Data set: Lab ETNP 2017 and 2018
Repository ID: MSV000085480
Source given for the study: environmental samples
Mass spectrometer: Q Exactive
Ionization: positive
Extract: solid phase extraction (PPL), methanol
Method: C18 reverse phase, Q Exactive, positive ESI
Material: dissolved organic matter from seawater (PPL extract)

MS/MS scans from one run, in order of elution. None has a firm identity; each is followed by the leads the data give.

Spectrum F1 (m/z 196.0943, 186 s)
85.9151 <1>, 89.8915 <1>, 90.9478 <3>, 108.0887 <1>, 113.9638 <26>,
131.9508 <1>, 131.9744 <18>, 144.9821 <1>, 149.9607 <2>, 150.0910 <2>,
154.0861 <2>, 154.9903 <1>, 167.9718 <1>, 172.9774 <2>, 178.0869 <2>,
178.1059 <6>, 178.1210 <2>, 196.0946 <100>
Likely inorganic or metal-containing ion. Confidence 0.80.

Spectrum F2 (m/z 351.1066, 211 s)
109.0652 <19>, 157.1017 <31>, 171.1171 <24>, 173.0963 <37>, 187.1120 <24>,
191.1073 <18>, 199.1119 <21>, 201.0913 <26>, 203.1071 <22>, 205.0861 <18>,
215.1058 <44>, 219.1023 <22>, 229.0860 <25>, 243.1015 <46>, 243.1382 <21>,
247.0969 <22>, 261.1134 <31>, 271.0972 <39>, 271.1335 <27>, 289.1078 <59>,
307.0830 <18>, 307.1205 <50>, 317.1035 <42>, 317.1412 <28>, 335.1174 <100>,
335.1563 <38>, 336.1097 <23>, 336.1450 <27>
Best ion formula, uncertain: C17H19O8+. This ion alone may not settle the call. Confidence 0.66.
Assigned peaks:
289.1078: C16H17O5+ (loss of CH2O3)
271.0972: C16H15O4+ (loss of CH4O4)
247.0969: C14H15O4+
243.1015: C15H15O3+
229.0860: C14H13O3+
219.1023: C13H15O3+
215.1058: C14H15O2+
205.0861: C12H13O3+
203.1071: C13H15O2+
201.0913: C13H13O2+
199.1119: C14H15O+
191.1073: C12H15O2+
187.1120: C13H15O+
173.0963: C12H13O+
171.1171: C13H15+
157.1017: C12H13+
109.0652: C7H9O+

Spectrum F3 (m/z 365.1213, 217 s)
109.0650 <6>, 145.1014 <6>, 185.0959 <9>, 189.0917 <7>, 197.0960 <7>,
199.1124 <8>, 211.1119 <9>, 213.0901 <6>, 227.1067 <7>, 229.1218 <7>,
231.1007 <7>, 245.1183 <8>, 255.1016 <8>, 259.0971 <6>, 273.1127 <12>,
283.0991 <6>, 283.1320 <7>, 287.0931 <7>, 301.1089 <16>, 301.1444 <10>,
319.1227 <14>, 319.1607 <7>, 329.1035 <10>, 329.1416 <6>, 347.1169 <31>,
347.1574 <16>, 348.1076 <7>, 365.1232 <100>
Best ion formula, uncertain: C18H21O8+.

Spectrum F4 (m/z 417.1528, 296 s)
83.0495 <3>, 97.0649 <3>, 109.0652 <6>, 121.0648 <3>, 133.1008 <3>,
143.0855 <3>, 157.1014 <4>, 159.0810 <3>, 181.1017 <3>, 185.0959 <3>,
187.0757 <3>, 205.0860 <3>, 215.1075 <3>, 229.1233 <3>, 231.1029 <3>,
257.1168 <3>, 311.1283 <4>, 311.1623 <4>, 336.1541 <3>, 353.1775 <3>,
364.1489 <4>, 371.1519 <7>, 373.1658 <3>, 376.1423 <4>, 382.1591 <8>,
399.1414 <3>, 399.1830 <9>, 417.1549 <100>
Losses from the precursor: H2O to 399.1414. Low-mass fragments fit 157.1014 C12H13+, 143.0855 C11H11+, 133.1008 C10H13+, 121.0648 C8H9O+, 109.0652 C7H9O+, 97.0649 C6H9O+, 83.0495 C5H7O+.

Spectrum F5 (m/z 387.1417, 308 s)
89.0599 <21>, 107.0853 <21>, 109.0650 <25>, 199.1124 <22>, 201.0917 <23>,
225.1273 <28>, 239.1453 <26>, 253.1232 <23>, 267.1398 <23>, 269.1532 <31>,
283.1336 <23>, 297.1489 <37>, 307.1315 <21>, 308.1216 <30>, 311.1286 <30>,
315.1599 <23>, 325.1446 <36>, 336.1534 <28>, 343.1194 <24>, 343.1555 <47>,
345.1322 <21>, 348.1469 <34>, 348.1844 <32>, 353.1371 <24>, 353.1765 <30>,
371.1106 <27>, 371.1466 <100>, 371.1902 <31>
Likely formula C19H24O7 ([M+Na]+, ion C19H24NaO7+).

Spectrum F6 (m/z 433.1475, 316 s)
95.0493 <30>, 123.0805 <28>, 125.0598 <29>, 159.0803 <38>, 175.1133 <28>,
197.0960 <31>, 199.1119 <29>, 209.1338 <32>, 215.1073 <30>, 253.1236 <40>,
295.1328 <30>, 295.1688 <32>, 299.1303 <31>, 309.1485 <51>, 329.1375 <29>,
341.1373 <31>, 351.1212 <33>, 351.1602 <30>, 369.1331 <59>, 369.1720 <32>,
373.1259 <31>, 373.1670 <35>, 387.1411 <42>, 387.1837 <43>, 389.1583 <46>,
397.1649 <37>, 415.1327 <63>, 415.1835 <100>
Losses from the precursor: CO2 to 389.1583, CH2O2 to 387.1411, C2H4O2 to 373.1259. Low-mass fragments fit 159.0803 C11H11O+, 125.0598 C7H9O2+, 123.0805 C8H11O+, 95.0493 C6H7O+.

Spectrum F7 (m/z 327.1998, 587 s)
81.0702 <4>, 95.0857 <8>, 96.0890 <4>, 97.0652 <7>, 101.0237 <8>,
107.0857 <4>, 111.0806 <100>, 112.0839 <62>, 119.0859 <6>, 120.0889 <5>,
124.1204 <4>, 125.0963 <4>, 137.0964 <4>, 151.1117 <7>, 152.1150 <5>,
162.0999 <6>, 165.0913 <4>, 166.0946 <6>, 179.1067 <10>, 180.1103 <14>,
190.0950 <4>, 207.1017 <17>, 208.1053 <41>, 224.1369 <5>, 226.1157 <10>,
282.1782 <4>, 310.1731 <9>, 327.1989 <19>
Best ion formula, uncertain: C17H28NO5+. What was isolated is the M+1 isotope of that ion.
